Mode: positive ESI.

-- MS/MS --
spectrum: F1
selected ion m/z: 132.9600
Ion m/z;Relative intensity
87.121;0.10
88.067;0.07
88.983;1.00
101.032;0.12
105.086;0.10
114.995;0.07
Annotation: Likely inorganic or metal-containing ion. A better scan would help confirm this. Estimated probability 0.78. Elutes at 48 s.

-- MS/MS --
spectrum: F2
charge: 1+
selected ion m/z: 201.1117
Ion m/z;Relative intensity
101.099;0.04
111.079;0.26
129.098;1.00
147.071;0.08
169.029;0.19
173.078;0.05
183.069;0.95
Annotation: Tentative composition C10H17O4+. A better scan would help confirm this. Much of the strong signal is not assigned to this ion. Elutes at 47 s.

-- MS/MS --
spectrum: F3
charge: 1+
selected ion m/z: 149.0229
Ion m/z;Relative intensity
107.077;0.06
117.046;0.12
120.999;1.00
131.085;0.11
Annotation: Tentative composition C8H5O3+. A better scan would help confirm this. Much of the strong signal is not assigned to this ion. Elutes at 47 s.

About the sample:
Species: Homo sapiens
Mass spectrometer: LTQ Orbitrap Velos (Thermo Scientific)
Study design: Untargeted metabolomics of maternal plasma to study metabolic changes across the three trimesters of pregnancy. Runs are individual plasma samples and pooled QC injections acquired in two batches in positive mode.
Material: maternal plasma
Title: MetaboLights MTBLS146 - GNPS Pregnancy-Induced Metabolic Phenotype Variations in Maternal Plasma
